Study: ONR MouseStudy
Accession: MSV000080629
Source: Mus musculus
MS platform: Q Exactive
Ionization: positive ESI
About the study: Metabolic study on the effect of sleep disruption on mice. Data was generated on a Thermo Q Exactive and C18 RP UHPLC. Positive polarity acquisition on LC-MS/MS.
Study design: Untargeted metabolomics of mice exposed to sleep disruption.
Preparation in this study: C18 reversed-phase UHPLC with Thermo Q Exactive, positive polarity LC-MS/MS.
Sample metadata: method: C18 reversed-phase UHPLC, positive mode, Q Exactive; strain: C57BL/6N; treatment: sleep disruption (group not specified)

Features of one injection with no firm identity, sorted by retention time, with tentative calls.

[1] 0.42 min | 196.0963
strong (>30%): 87.044 [C4H7O2+] 110.060 [C6H8NO+ (loss of C4H6O2)] 126.022 196.097 [C10H14NO3+ (precursor)]
medium (5-30%): 71.049 [C4H7O+] 96.044 [C5H6NO+] 179.081
weak (<5%): 70.065 81.034 84.081 [C5H10N+] 101.060 108.011 111.063 122.060 150.055 168.065 178.050 178.086
ID: Likely formula C10H13NO3 ([M+H]+, ion C10H14NO3+).

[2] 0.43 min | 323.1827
strong (>30%): 60.056 127.087 [C6H11N2O+]
medium (5-30%): 58.066 [C3H8N+] 70.065 [C4H8N+] 84.081 [C5H10N+] 130.086 [C6H12NO2+] 238.155 [C12H20N3O2+ (loss of C2H3N3O)] 264.134 [C13H18N3O3+ (loss of CH5N3)] 305.113
weak (<5%): 72.081 86.097 116.071 128.090 176.071 182.081 194.117 [C11H16NO2+] 219.077 265.137
ID: Ion formula probably C14H23N6O3+.

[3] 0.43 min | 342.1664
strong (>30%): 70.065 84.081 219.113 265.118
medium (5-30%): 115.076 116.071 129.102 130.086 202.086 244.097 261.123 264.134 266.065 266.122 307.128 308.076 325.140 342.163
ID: Likely metal adduct ion.

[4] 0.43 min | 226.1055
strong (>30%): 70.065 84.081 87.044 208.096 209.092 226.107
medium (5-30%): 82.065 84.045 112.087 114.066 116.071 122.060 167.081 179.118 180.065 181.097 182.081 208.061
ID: Precursor loses H2O to 208.096. Fragments with one fitting formula: 122.060 C7H8NO+, 116.071 C5H10NO2+, 87.044 C4H7O2+, 84.081 C5H10N+, 84.045 C4H6NO+, 82.065 C5H8N+, 70.065 C4H8N+. Commonly read as 84.081 (lysine or pipecolate immonium), 84.045 (glutamate or glutamine fragment), 70.065 (proline immonium), though other structures fit. Formula: undetermined. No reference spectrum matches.

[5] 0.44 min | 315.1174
strong (>30%): 70.065 [C4H8N+] 84.081 [C5H10N+] 116.071 [C5H10NO2+] 238.071 [C11H12NO5+ (loss of H8NNaO2)] 255.098 [C11H15N2O5+ (loss of H5NaO2)] 280.081
medium (5-30%): 86.096 [C5H12N+] 98.060 [C5H8NO+] 114.066 122.071 123.055 [C6H7N2O+] 128.071 [C6H10NO2+] 130.086 [C6H12NO2+] 173.093 [C7H13N2O3+] 210.076 [C10H12NO4+] 212.091 [C10H14NO4+] 262.071 315.116 [C11H20N2NaO7+ (precursor)]
ID: Ion formula probably C11H20N2NaO7+. Another ion of the same compound would help confirm this.

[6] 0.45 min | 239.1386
strong (>30%): 58.066 [C3H8N+] 102.091 [C5H12NO+]
medium (5-30%): 103.095 140.034 [C6H6NO3+ (loss of C6H13N)] 150.055 [C8H8NO2+ (loss of C4H11NO)] 194.081 [C10H12NO3+ (loss of C2H7N)] 239.138 [C12H19N2O3+ (precursor)]
weak (<5%): 59.069 72.081 84.081 [C5H10N+] 87.044 101.060 101.107 136.076 151.059 176.070 222.075 224.090
ID: Likely formula C12H18N2O3 ([M+H]+, ion C12H19N2O3+). This scan alone may not settle the call.
Possible structures for C12H18N2O3 [M+H]+ (probability): 1-(1,3-benzodioxol-5-ylamino)-3-(dimethylamino)propan-2-ol, CN(C)CC(O)CNc1ccc2c(c1)OCO2, p=0.15 | none of these, p=0.85

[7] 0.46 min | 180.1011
strong (>30%): 180.102 [C10H14NO2+ (precursor)]
medium (5-30%): 84.081 [C5H10N+ (loss of C5H4O2)] 121.065 [C8H9O+ (loss of C2H5NO)] 135.068 [C8H9NO+•]
weak (<5%): 60.081 [C3H10N+] 70.065 [C4H8N+] 72.081 [C4H10N+] 80.050 [C5H6N+] 86.097 92.016 94.065 [C6H8N+ (loss of C4H6O2)] 110.027 121.076 123.079 136.076 [C8H10NO+ (loss of C2H4O)] 137.107 156.080 162.091 [C10H12NO+ (loss of H2O)]
ID: Likely formula C10H13NO2 ([M+H]+, ion C10H14NO2+).

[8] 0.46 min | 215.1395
strong (>30%): 70.065 [C4H8N+] 72.081 [C4H10N+] 116.071 [C5H10NO2+ (loss of C5H9NO)]
medium (5-30%): 84.081 [C5H10N+] 115.087 [C5H11N2O+] 117.074 126.091 [C7H12NO+ (loss of C3H7NO2)] 144.102 [C7H14NO2+ (loss of C3H5NO)] 152.071 [C8H10NO2+ (loss of C2H9NO)] 168.113 169.061 170.081 [C8H12NO3+ (loss of C2H7N)] 173.092 [C7H13N2O3+ (loss of C3H6)] 182.092 197.093 198.076 198.126 215.140 [C10H19N2O3+ (precursor)]
ID: Likely formula C10H18N2O3 ([M+H]+, ion C10H19N2O3+). Likely class: Carboxylic acids and derivatives.
Possible structures for C10H18N2O3 [M+H]+ (probability): Valylproline, CC(C)C(N)C(=O)N1CCCC1C(=O)O, p=0.14 | none of these, p=0.86

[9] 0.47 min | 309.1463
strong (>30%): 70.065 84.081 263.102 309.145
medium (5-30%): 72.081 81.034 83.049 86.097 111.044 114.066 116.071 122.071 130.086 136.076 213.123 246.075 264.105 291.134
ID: Fragments with one fitting formula: 136.076 C8H10NO+, 122.071 C6H8N3+, 116.071 C5H10NO2+, 114.066 C4H8N3O+, 111.044 C6H7O2+, 86.097 C5H12N+, 84.081 C5H10N+, 83.049 C5H7O+, 81.034 C5H5O+, 72.081 C4H10N+, 70.065 C4H8N+. Commonly read as 86.097 (leucine or isoleucine immonium), 84.081 (lysine or pipecolate immonium), 70.065 (proline immonium), though other structures fit. Formula: undetermined. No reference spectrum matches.

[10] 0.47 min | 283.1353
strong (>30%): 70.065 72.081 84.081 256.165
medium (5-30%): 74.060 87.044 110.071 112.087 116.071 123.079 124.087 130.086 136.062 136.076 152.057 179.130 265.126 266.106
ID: Fragments with one fitting formula: 136.062 C5H6N5+, 124.087 C6H10N3+, 112.087 C5H10N3+, 110.071 C5H8N3+, 87.044 C4H7O2+, 74.060 C3H8NO+, 72.081 C4H10N+, 70.065 C4H8N+. Commonly read as 110.071 (histidine immonium), 70.065 (proline immonium), though other structures fit. Formula: undetermined. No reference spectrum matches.

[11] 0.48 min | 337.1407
strong (>30%): 70.065 [C4H8N+] 72.081 [C4H10N+] 84.081 [C5H10N+] 319.128 [C16H19N2O5+ (loss of H2O)] 337.139 [C16H21N2O6+ (precursor)]
medium (5-30%): 69.070 [C5H9+] 81.034 [C5H5O+] 84.045 [C4H6NO+] 86.096 [C5H12N+] 87.044 [C4H7O2+] 95.049 [C6H7O+] 110.071 111.044 [C6H7O2+] 115.075 [C6H11O2+] 116.071 [C5H10NO2+] 128.071 [C6H10NO2+] 130.086 [C6H12NO2+] 320.131
ID: Ion formula probably C16H21N2O6+. This scan alone may not settle the call.

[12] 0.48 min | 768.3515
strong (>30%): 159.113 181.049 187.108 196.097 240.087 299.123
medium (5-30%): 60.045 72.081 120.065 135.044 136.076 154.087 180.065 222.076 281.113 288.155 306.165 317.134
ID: Fragments with one fitting formula: 159.113 C7H15N2O2+, 154.087 C8H12NO2+, 120.065 C4H10NO3+, 72.081 C4H10N+, 60.045 C2H6NO+. Formula: undetermined. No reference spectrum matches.

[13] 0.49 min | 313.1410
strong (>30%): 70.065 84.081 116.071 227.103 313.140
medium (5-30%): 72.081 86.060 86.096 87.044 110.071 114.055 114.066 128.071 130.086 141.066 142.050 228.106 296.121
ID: Ranked ion formulas (unconfirmed): C15H17N6O2+ 0.77. If right, neutral C15H16N6O2, [M+H]+. Assuming C15H17N6O2+: peaks explained: 227.103 C11H11N6+, 141.066 C6H9N2O2+, 130.086 C6H12NO2+, 128.071 C6H10NO2+, 116.071 C5H10NO2+, 114.066 C4H8N3O+, 114.055 C5H8NO2+, 110.071 C5H8N3+, 87.044 C4H7O2+, 86.096 C5H12N+, 86.060 C4H8NO+, 84.081 C5H10N+, 72.081 C4H10N+, 70.065 C4H8N+. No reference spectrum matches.

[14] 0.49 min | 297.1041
strong (>30%): 70.065 [C4H8N+] 84.081 [C5H10N+] 122.071 151.085 [C6H12N2NaO+] 152.057 152.069 [C6H11NNaO2+] 197.090 [C7H14N2NaO3+] 297.104 [C11H18N2NaO6+ (precursor)]
medium (5-30%): 72.081 [C4H10N+] 86.097 [C5H12N+] 87.044 [C4H7O2+] 98.096 [C6H12N+] 110.071 114.066 116.071 [C5H10NO2+] 130.086 [C6H12NO2+] 136.076 [C8H10NO+] 280.119
ID: Likely formula C11H18N2O6 ([M+Na]+, ion C11H18N2NaO6+). Likely class: Carboxylic acids and derivatives.
Possible structures for C11H18N2O6 [M+Na]+ (probability): CC(=O)NCCCC(NC(=O)CCC(=O)O)C(=O)O (in silico), p=0.12 | none of these, p=0.88

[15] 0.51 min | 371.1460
strong (>30%): 70.065 [C4H8N+] 84.081 [C5H10N+] 114.066 116.071 [C5H10NO2+] 164.071 [C9H10NO2+] 192.065 [C10H10NO3+] 227.103 [C10H15N2O4+]
medium (5-30%): 72.081 [C4H10N+] 84.045 [C4H6NO+] 97.028 [C5H5O2+] 128.071 [C6H10NO2+] 136.076 [C8H10NO+] 166.086 [C9H12NO2+] 182.081 [C9H12NO3+] 220.061 [C11H10NO4+] 228.106 335.124 [C16H19N2O6+ (loss of 2 H2O)] 353.135 [C16H21N2O7+ (loss of H2O)]
ID: Ion formula probably C16H23N2O8+.

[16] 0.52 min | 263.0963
strong (>30%): 263.096 [C12H15N4OS+ (precursor)]
medium (5-30%): 70.065 [C4H8N+] 84.081 [C5H10N+] 114.066 [C4H8N3O+]
weak (<5%): 72.081 [C4H10N+] 86.060 [C4H8NO+] 86.097 111.044 115.021 [C5H7OS+] 116.070 127.087 [C6H11N2O+] 130.086 146.027 164.070 218.092 232.078 [C11H12N4S+•] 233.084 246.123
ID: Tentatively Thiochrome, CC1=C(CCO)SC2=Nc3nc(C)ncc3CN21 (C12H14N4OS, [M+H]+). This spectrum alone may not be enough to confirm it.
Possible structures for C12H14N4OS [M+H]+ (probability): Thiochrome, CC1=C(CCO)SC2=Nc3nc(C)ncc3CN21, p=0.53 | none of these, p=0.47

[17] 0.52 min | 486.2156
strong (>30%): 70.065 [C4H8N+] 126.055 [C6H8NO2+] 138.055 [C7H8NO2+] 168.066 [C8H10NO3+] 186.076 [C8H12NO4+] 218.102 [C9H16NO5+]
medium (5-30%): 58.066 [C3H8N+] 60.045 [C2H6NO+] 84.045 [C4H6NO+] 84.081 [C5H10N+] 98.060 [C5H8NO+] 112.087 116.071 [C5H10NO2+] 120.080 [C8H10N+] 129.102 139.059 144.066 [C6H10NO3+] 486.212
ID: Ion formula probably C19H36NO13+.

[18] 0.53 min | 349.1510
strong (>30%): 84.081 [C5H10N+] 109.076 [C6H9N2+] 116.071 [C5H10NO2+] 303.144 [C15H19N4O3+ (loss of CH2O2)] 331.140 [C16H19N4O4+ (loss of H2O)]
medium (5-30%): 70.065 [C4H8N+] 72.081 [C4H10N+] 80.050 [C5H6N+] 86.097 [C5H12N+] 121.076 [C7H9N2+] 122.060 [C7H8NO+] 130.086 [C6H12NO2+] 134.060 [C8H8NO+] 165.066 [C8H9N2O2+] 173.092 [C7H13N2O3+] 182.093 [C8H12N3O2+] 259.156 [C14H19N4O+ (loss of C2H2O4)] 304.146
ID: Ion formula probably C16H21N4O5+. This scan alone may not settle the call.

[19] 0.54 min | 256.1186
strong (>30%): 70.065 [C4H8N+] 84.081 [C5H10N+] 210.112 [C11H16NO3+ (loss of CH2O2)] 239.103 240.051 256.118 [C12H18NO5+ (precursor)]
medium (5-30%): 81.034 [C5H5O+] 116.071 [C5H10NO2+] 126.055 [C6H8NO2+] 192.066 [C10H10NO3+ (loss of C2H8O2)] 192.101 [C11H14NO2+ (loss of CH2O2 + H2O)] 196.097 [C10H14NO3+ (loss of C2H4O2)] 197.092 203.082 221.093 222.040 238.071 238.118
ID: Ion formula probably C12H18NO5+. This scan alone may not settle the call.

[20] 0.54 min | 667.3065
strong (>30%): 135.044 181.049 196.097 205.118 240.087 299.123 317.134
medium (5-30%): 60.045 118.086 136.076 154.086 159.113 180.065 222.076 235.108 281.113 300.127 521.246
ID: Fragments with one fitting formula: 159.113 C7H15N2O2+, 154.086 C8H12NO2+, 136.076 C8H10NO+, 118.086 C5H12NO2+, 60.045 C2H6NO+. Ranked ion formulas (unconfirmed): C32H47N2O13+ 0.10. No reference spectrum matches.

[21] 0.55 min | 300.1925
strong (>30%): 70.065 [C4H8N+] 84.081 [C5H10N+] 114.066 [C4H8N3O+] 300.192 [C14H26N3O4+ (precursor)]
medium (5-30%): 58.066 [C3H8N+] 72.081 [C4H10N+] 86.097 [C5H12N+] 116.071 120.081 [C8H10N+] 128.071 [C6H10NO2+] 129.102 [C6H13N2O+] 130.086 [C6H12NO2+] 154.086 [C8H12NO2+] 166.061 [C9H10O3+•] 166.086 [C9H12NO2+] 255.135 [C12H19N2O4+ (loss of C2H7N)] 255.170 [C13H23N2O3+ (loss of CH3NO)] 283.134
ID: Ion formula probably C14H26N3O4+. This scan alone may not settle the call.

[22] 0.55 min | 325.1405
strong (>30%): 70.065 [C4H8N+] 84.081 [C5H10N+] 325.140 [C15H21N2O6+ (precursor)]
medium (5-30%): 72.081 [C4H10N+] 86.097 [C5H12N+] 100.076 [C5H10NO+] 110.071 111.044 [C6H7O2+] 114.066 116.071 [C5H10NO2+] 120.081 [C8H10N+] 130.086 [C6H12NO2+] 156.077 166.086 [C9H12NO2+] 195.113 [C10H15N2O2+] 213.123 [C10H17N2O3+] 280.165 307.129 [C15H19N2O5+ (loss of H2O)]
ID: Likely formula C15H20N2O6 ([M+H]+, ion C15H21N2O6+). This scan alone may not settle the call.

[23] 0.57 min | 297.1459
strong (>30%): 84.081 [C5H10N+] 192.102 [C11H14NO2+] 297.144 [C14H21N2O5+ (precursor)]
medium (5-30%): 70.065 [C4H8N+] 72.081 [C4H10N+] 86.097 [C5H12N+] 87.044 [C4H7O2+] 110.071 114.066 116.071 [C5H10NO2+] 120.081 [C8H10N+] 126.055 [C6H8NO2+] 128.071 [C6H10NO2+] 130.086 [C6H12NO2+] 181.097 [C9H13N2O2+] 206.094 [C12H14O3+•] 210.112 [C11H16NO3+ (loss of C3H5NO2)] 280.118 [C14H18NO5+ (loss of NH3)]
ID: Ion formula probably C14H21N2O5+.

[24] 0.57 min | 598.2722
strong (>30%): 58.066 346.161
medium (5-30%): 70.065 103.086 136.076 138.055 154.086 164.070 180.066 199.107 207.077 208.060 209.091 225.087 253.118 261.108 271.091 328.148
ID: Fragments with one fitting formula: 154.086 C8H12NO2+, 136.076 C8H10NO+, 103.086 C4H11N2O+, 70.065 C4H8N+, 58.066 C3H8N+. Formula: undetermined. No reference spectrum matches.

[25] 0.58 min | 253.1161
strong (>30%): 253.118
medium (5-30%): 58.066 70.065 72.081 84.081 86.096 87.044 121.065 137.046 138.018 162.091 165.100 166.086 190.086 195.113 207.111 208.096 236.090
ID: Precursor loses NH3 to 236.090, CH2O2 to 207.111. Fragments with one fitting formula: 87.044 C4H7O2+, 86.096 C5H12N+, 84.081 C5H10N+, 72.081 C4H10N+, 70.065 C4H8N+, 58.066 C3H8N+. Commonly read as 86.096 (leucine or isoleucine immonium), 84.081 (lysine or pipecolate immonium), 70.065 (proline immonium), though other structures fit. Ranked ion formulas (unconfirmed): C10H18N2NaO4+ 0.24. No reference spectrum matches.
